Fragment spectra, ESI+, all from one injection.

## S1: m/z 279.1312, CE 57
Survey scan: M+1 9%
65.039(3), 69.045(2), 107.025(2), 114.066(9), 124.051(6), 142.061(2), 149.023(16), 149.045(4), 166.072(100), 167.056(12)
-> By mass alone: 166.072 C6H8N5O+, 114.066 C4H8N3O+. Formula: undetermined. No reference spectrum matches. RT 1.9 min.

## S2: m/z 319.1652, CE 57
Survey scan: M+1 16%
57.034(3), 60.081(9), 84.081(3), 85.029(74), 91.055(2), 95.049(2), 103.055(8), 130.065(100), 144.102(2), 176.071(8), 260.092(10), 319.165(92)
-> Tentatively C[N+](C)(C)CC(CC(=O)[O-])OC(=O)Cc1c[nH]c2ccccc12 (C17H22N2O4, [M+H]+). RT 1.9 min.
Peaks: 319.165 C17H23N2O4+ precursor; 260.092 C14H14NO4+; 176.071 C10H10NO2+; 130.065 C9H8N+; 103.055 C8H7+; 85.029 C4H5O2+; 60.081 C3H10N+
Structure candidates for C17H22N2O4 [M+H]+, most likely first: 0.60 C[N+](C)(C)CC(CC(=O)[O-])OC(=O)Cc1c[nH]c2ccccc12; 0.04 C[N+](C)(C)CC(CC(=O)[O-])OC(=O)Cn1ccc2ccccc21 (in silico); 0.36 none of these

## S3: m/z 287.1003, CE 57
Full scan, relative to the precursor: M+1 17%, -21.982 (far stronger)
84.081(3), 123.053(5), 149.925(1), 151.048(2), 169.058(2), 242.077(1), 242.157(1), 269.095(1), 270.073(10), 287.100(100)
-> Phenylacetylglutamine, NC(=O)CCC(NC(=O)Cc1ccccc1)C(=O)O; C13H16N2O4, [M+Na]+. No standard was run. RT 1.9 min.

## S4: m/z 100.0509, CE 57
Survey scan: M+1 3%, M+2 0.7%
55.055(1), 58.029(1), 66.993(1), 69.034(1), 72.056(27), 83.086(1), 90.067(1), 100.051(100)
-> Losses from the precursor: CO to 72.056. By mass alone: 72.056 C2H6N3+. Candidate ion formulas, none certain: C3H6N3O+ 0.13. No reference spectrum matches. RT 2.0 min.

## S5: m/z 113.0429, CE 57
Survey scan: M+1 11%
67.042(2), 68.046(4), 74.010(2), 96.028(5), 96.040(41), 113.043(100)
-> Best ion formula, uncertain: C5H6NO2+. What was isolated is the M+1 isotope of that ion. RT 2.0 min.

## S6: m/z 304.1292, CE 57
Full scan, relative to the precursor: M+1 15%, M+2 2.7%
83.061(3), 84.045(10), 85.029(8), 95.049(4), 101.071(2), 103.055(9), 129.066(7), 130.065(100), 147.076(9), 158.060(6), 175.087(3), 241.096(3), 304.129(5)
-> [M+H]+ of C15H17N3O4, probably indol-3-ylacetylglutamine, NC(=O)CCC(NC(=O)Cc1c[nH]c2ccccc12)C(=O)O. Likely class: Carboxylic acids and derivatives. RT 2.1 min.
Peaks: 304.129 C15H18N3O4+ precursor; 158.060 C10H8NO+ (piece *C(=O)Cc1c[nH]c2ccccc12); 147.076 C5H11N2O3+ (piece *NC(CCC(N)=O)C(=O)O); 130.065 C9H8N+ indolylmethyl (quinolinium); 129.066 C5H9N2O2+; 103.055 C8H7+; 85.029 C4H5O2+; 84.045 C4H6NO+
Structure candidates for C15H17N3O4 [M+H]+, most likely first: 0.70 indol-3-ylacetylglutamine, NC(=O)CCC(NC(=O)Cc1c[nH]c2ccccc12)C(=O)O; 0.30 none of these

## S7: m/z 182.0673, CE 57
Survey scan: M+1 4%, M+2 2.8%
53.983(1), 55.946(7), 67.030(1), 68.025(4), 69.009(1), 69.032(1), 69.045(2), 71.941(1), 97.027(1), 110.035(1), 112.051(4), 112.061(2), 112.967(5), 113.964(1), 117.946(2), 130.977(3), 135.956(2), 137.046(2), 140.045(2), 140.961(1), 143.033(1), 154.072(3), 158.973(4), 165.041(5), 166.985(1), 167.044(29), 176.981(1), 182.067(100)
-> Likely formula C6H7N5O2 ([M+H]+, ion C6H8N5O2+). RT 2.1 min.
Peaks: 182.067 C6H8N5O2+ precursor; 167.044 C5H5N5O2+•; 165.041 C6H5N4O2+; 154.072 C5H8N5O+; 140.045 C5H6N3O2+; 137.046 C5H5N4O+; 112.051 C4H6N3O+; 69.045 C3H5N2+; 69.009 C2HN2O+; 67.030 C3H3N2+
Structure candidates for C6H7N5O2 [M+H]+, most likely first: 0.40 2-imino-7-methyl-3H-purine-6,8-diol, Cn1c(=O)[nH]c2[nH]c(N)nc(=O)c21; 0.05 Cn1c(=O)[nH]c2c(N)[nH]c(=O)nc21; 0.04 6-amino-3-methyl-7,9-dihydropurine-2,8-dione, Cn1c(=O)nc(N)c2[nH]c(=O)[nH]c21; 0.51 none of these

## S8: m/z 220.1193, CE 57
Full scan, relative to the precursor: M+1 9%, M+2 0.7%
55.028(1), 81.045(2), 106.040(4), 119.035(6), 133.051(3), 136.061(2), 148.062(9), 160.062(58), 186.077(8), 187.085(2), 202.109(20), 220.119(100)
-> [M+H]+ of C10H13N5O, probably Zeatin, CC(=CCNc1nc[nH]c2ncnc1-2)CO. Likely class: Imidazopyrimidines. RT 2.1 min.
Peaks: 220.119 C10H14N5O+ precursor; 202.109 C10H12N5+; 186.077 C9H8N5+; 160.062 C7H6N5+; 148.062 C6H6N5+ (piece *CNc1nc[nH]c2ncnc1-2); 133.051 C6H5N4+; 119.035 C5H3N4+ (piece *c1nc[nH]c2ncnc1-2); 106.040 C5H4N3+
Structure candidates for C10H13N5O [M+H]+, most likely first: 0.71 Zeatin, CC(=CCNc1nc[nH]c2ncnc1-2)CO; 0.03 CC1(C)OC1CNc1ncnc2nc[nH]c12 (in silico); 0.26 none of these

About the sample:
Acquired on: Thermo Q Exactive HF hybrid Orbitrap
Sample: medium: Brain Heart Infusion; run type: medium control; material: bacterial growth medium; chromatography: HILIC; ACQUITY UPLC BEH Amide (150 x 2.1mm,1.7um)
Study: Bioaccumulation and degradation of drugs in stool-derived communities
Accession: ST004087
